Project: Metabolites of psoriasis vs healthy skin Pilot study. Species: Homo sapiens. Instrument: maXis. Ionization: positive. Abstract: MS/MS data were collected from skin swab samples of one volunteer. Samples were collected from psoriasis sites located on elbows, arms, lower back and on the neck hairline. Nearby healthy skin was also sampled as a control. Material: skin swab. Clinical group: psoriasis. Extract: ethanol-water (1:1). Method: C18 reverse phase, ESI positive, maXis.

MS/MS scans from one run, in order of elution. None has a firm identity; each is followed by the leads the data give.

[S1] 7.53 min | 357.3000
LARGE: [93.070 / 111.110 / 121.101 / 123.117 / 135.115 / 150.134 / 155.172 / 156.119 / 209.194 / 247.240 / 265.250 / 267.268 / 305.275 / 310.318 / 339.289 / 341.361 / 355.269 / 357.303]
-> Precursor loses H2O to 339.289. By mass alone: 123.117 C9H15+, 121.101 C9H13+, 93.070 C7H9+.

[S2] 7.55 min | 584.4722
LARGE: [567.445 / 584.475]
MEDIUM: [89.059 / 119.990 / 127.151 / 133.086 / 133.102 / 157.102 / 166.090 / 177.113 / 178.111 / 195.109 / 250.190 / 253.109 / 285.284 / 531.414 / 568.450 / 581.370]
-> Tentatively CCCCCCCCCCCCCCOCCOCCOCCOCCOCCOCCOCCOCCO or a related isomer (C30H62O9, [M+NH4]+). This scan alone may not settle the call. (p = 0.66).
Chance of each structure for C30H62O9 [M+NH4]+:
  CCCCCCCCCCCCCCOCCOCCOCCOCCOCCOCCOCCOCCO: 0.66
  other: 0.34
Annotated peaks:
  m/z 89.059 C4H9O2+
  m/z 133.086 C6H13O3+
  m/z 133.102 C10H13+
  m/z 157.102 C12H13+
  m/z 177.113 C8H17O4+
  m/z 567.445 C30H63O9+ loss of NH3
  m/z 584.475 C30H66NO9+ precursor

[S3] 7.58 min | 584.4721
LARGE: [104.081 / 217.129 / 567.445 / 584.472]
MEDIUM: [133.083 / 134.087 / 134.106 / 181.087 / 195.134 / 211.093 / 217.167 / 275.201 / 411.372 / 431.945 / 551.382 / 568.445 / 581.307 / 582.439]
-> Best ion formula, uncertain: C30H66NO9+. This scan alone may not settle the call.

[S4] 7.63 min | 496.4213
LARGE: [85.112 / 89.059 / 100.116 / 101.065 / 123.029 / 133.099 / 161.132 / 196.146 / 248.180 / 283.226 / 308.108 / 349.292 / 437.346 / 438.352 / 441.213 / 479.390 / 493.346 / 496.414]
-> Precursor loses C3H9N to 437.346. By mass alone: 89.059 C4H9O2+. Possible markers: 89.059 (polyethylene glycol unit).

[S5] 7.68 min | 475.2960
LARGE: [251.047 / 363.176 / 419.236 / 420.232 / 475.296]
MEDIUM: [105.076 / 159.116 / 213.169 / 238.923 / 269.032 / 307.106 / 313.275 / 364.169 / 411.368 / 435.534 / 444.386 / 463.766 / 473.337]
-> Best ion formula, uncertain: C28H44O4P+. This scan alone may not settle the call. Some main peaks are unassigned, so the spectrum may be mixed.

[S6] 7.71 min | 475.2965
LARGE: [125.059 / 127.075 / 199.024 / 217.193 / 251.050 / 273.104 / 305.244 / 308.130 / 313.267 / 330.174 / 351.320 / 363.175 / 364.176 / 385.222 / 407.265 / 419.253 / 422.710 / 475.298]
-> Best ion formula, uncertain: C28H44O4P+. This scan alone may not settle the call.

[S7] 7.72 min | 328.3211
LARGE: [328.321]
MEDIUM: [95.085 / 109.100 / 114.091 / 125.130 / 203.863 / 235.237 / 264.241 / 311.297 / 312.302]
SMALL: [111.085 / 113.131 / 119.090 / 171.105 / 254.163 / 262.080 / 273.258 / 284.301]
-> Best ion formula, uncertain: C20H42NO2+.

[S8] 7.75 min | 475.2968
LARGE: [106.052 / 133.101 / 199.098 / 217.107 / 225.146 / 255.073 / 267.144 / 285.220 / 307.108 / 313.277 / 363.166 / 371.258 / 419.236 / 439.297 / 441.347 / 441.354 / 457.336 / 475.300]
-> Best ion formula, uncertain: C28H44O4P+. This scan alone may not settle the call. Some main peaks are unassigned, so the spectrum may be mixed.

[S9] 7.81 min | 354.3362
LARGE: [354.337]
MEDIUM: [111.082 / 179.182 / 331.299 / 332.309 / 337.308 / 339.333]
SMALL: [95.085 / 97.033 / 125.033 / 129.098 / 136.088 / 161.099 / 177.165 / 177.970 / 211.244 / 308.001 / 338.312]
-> Best ion formula, uncertain: C22H44NO2+. This scan alone may not settle the call.

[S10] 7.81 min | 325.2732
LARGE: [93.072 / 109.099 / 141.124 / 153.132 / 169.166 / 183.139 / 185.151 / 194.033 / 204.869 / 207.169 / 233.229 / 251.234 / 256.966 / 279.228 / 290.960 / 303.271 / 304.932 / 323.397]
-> Unassigned.

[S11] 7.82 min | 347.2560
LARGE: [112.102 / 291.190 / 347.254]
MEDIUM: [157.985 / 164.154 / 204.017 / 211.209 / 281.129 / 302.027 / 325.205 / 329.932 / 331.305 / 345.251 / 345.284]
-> Composition C20H36NaO3+; not identified further. Another ion of the same compound would help confirm this. Some main peaks are unassigned, so the spectrum may be mixed.

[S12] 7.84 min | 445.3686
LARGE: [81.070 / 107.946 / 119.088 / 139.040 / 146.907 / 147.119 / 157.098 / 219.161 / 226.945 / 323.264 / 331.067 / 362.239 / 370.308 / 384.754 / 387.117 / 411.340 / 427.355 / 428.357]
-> Best ion formula, uncertain: C29H49O3+. Some main peaks are unassigned, so the spectrum may be mixed.

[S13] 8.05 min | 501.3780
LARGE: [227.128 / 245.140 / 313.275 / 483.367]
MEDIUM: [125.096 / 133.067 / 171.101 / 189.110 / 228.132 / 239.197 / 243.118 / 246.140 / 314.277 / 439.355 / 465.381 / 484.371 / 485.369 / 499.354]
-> Best ion formula, uncertain: C28H53O7+. Another ion of the same compound would help confirm this.

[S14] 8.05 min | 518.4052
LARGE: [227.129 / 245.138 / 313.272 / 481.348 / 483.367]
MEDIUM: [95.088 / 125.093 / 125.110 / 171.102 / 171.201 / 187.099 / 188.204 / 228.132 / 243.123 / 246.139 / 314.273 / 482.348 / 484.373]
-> Composition C28H56NO7+; not identified further. This scan alone may not settle the call.

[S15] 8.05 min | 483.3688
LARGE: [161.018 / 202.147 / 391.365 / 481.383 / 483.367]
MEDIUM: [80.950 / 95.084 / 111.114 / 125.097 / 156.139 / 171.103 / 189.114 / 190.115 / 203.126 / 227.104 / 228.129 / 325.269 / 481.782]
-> Best ion formula, uncertain: C28H51O6+. May be an in-source fragment. Some main peaks are unassigned, so the spectrum may be mixed.

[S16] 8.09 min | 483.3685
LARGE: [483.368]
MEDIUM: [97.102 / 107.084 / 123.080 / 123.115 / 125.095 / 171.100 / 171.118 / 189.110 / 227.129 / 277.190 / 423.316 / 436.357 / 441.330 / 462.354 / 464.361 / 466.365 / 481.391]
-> Best ion formula, uncertain: C28H51O6+. May be an in-source fragment.

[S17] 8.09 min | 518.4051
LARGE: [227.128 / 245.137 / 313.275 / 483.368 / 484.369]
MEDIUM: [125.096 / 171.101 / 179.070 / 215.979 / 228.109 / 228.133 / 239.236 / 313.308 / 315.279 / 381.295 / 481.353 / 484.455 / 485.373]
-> Best ion formula, uncertain: C28H56NO7+.
Annotated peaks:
  m/z 125.096 C8H13O+
  m/z 171.101 C9H15O3+
  m/z 179.070 C10H11O3+
  m/z 227.128 C12H19O4+
  m/z 239.236 C16H31O+
  m/z 313.275 C19H37O3+
  m/z 483.368 C28H51O6+ loss of H2O + NH3

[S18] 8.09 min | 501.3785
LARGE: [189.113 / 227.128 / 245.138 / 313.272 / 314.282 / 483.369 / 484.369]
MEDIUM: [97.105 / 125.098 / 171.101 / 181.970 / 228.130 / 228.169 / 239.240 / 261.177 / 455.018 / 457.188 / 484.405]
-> Best ion formula, uncertain: C28H53O7+.

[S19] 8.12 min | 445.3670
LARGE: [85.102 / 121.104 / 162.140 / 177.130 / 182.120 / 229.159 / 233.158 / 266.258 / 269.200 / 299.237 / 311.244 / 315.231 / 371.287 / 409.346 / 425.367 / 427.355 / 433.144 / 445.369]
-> Best ion formula, uncertain: C29H49O3+. Some main peaks are unassigned, so the spectrum may be mixed.

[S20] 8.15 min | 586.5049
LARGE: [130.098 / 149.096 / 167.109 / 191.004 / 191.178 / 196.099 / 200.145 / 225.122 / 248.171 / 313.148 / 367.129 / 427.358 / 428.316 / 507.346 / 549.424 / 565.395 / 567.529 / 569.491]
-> Best ion formula, uncertain: C34H68NO6+. This scan alone may not settle the call. Some main peaks are unassigned, so the spectrum may be mixed.

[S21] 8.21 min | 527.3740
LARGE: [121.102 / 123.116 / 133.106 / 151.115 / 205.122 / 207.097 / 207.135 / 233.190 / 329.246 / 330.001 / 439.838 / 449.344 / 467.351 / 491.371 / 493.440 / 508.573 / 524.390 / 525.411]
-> Best ion formula, uncertain: C33H51O5+. Some main peaks are unassigned, so the spectrum may be mixed.

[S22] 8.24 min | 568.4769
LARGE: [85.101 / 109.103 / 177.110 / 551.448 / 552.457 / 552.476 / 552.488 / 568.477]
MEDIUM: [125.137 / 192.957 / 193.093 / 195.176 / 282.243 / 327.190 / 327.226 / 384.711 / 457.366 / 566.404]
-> Composition C30H66NO8+; not identified further. This scan alone may not settle the call.

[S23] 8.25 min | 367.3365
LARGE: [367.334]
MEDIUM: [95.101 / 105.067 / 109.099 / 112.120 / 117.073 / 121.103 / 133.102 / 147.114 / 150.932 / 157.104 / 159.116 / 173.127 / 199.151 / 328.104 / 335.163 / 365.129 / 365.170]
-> Best ion formula, uncertain: C27H43+. Some main peaks are unassigned, so the spectrum may be mixed.

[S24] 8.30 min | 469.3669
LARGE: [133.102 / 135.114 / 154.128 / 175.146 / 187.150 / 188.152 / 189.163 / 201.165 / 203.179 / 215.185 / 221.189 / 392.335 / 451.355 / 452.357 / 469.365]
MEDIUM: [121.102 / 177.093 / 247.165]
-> Best ion formula, uncertain: C31H49O3+. Some main peaks are unassigned, so the spectrum may be mixed.

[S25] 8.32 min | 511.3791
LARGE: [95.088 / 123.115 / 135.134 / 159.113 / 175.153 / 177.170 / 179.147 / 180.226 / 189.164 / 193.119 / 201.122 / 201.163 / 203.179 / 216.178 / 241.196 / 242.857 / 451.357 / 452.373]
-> Composition C33H51O4+; not identified further. Some main peaks are unassigned, so the spectrum may be mixed.
